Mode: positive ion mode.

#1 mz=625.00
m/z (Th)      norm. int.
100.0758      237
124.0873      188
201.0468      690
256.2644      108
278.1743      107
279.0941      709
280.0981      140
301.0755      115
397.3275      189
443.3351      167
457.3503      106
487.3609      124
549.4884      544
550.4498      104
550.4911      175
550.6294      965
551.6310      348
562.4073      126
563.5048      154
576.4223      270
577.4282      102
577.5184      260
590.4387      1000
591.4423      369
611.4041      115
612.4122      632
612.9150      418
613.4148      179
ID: Reads as siloxane background ion. This scan alone may not settle the call. Confidence 0.93. Retention time: 12.5 min.

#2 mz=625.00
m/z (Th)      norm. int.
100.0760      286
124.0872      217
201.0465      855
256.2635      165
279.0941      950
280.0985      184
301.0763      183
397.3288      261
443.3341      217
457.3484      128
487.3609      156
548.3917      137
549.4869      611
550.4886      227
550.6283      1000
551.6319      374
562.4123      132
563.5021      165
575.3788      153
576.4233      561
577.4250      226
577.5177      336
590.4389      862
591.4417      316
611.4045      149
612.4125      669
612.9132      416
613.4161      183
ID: Reads as siloxane background ion. This scan alone may not settle the call. Confidence 0.93. Retention time: 12.5 min.

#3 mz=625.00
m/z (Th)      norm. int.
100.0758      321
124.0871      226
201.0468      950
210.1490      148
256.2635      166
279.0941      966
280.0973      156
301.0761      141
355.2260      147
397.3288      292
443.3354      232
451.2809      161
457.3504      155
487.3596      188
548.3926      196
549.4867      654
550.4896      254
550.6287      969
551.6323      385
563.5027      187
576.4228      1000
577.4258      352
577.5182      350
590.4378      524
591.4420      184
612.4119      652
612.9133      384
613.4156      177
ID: Reads as siloxane background ion. This scan alone may not settle the call. Confidence 0.93. Retention time: 12.5 min.

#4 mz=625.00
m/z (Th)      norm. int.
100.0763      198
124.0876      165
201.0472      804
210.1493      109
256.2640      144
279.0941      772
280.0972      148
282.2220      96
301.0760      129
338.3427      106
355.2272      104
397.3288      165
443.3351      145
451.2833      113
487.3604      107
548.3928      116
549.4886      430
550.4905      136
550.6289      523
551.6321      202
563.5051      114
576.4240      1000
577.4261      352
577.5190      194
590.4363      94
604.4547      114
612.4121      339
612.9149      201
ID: Reads as siloxane background ion. This scan alone may not settle the call. Confidence 0.93. Retention time: 12.5 min.

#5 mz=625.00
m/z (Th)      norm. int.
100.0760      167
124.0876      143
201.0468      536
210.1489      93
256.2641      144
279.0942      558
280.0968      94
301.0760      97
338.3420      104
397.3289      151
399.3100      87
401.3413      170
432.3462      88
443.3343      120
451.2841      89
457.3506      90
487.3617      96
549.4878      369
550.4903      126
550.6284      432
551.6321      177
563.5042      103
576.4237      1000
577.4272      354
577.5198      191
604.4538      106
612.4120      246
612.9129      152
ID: Reads as siloxane background ion. This scan alone may not settle the call. Confidence 0.93. Retention time: 12.5 min.

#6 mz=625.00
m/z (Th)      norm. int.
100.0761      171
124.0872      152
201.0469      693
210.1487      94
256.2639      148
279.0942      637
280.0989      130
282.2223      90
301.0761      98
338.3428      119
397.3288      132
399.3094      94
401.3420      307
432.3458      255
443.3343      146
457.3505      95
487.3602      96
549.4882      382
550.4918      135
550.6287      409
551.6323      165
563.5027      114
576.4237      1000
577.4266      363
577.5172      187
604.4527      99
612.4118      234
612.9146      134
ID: Reads as siloxane background ion. This scan alone may not settle the call. Confidence 0.93. Retention time: 12.5 min.

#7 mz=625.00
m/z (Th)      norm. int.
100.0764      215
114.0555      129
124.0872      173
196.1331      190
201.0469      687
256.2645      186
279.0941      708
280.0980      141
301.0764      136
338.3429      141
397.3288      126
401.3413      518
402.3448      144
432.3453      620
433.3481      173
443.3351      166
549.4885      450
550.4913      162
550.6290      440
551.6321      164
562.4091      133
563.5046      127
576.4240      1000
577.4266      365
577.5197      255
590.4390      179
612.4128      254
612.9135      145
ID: Reads as siloxane background ion. This scan alone may not settle the call. Confidence 0.93. Retention time: 12.5 min.

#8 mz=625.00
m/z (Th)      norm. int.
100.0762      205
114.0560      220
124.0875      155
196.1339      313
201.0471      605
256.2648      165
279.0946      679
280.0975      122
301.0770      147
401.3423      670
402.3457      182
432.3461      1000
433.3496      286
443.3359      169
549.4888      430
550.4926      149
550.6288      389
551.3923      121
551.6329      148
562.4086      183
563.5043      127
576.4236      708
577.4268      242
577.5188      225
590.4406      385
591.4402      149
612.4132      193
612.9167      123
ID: Reads as siloxane background ion. This scan alone may not settle the call. Confidence 0.93. Retention time: 12.5 min.

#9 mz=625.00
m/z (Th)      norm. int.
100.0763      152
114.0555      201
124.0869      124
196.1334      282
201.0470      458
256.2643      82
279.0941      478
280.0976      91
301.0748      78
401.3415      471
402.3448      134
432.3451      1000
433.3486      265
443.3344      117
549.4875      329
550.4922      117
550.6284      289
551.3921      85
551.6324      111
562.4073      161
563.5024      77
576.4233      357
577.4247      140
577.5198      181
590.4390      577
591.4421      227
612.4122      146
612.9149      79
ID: Reads as siloxane background ion. This scan alone may not settle the call. Confidence 0.93. Retention time: 12.5 min.

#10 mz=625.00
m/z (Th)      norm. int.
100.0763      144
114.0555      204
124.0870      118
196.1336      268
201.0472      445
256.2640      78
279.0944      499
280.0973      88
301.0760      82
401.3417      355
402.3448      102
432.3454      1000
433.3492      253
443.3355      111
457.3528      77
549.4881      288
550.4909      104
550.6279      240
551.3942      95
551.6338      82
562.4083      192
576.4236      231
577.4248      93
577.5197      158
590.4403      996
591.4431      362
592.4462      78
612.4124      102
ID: Reads as siloxane background ion. This scan alone may not settle the call. Confidence 0.93. Retention time: 12.5 min.

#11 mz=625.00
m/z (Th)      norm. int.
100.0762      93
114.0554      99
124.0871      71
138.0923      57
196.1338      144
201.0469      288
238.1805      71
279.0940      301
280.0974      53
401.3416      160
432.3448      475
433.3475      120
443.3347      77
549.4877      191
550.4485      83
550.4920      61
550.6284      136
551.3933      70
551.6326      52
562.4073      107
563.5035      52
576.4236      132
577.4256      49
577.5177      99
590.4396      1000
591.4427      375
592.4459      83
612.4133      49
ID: Reads as siloxane background ion. This scan alone may not settle the call. Confidence 0.93. Retention time: 12.5 min.

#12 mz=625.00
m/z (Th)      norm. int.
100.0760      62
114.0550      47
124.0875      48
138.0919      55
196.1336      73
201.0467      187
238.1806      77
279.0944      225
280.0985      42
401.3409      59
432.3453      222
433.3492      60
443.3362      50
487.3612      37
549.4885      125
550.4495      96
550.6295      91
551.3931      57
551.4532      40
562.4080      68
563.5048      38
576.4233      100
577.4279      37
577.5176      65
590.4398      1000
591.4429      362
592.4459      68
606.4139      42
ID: Reads as siloxane background ion. This scan alone may not settle the call. Confidence 0.93. Retention time: 12.5 min.

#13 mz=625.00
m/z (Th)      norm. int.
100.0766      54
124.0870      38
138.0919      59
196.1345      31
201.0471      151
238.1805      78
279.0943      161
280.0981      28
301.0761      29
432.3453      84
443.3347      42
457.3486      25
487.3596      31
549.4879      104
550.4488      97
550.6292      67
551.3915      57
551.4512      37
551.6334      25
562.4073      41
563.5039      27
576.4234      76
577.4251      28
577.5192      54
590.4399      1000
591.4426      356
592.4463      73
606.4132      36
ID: Reads as siloxane background ion. This scan alone may not settle the call. Confidence 0.93. Retention time: 12.6 min.

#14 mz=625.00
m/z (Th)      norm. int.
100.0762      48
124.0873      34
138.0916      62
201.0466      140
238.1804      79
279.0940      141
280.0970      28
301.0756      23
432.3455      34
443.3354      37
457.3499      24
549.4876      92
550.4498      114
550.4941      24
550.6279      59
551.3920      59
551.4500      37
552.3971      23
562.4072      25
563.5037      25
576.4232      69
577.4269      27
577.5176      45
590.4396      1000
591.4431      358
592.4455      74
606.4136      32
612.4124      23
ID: Reads as siloxane background ion. This scan alone may not settle the call. Confidence 0.93. Retention time: 12.6 min.

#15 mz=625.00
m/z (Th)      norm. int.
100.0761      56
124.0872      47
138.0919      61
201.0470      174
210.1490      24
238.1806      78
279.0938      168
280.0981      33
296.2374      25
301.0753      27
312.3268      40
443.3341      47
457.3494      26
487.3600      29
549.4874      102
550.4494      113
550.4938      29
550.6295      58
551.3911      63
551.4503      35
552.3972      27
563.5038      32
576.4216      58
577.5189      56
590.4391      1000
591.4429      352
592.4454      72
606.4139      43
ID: Reads as siloxane background ion. This scan alone may not settle the call. Confidence 0.93. Retention time: 12.6 min.

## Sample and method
Source given for the study: cover crops
Method: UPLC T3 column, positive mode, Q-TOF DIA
Setting: hydroponic
Material: root exudate
Dataset: CoverCrop RootExudates LCMS/MS DIA
Repository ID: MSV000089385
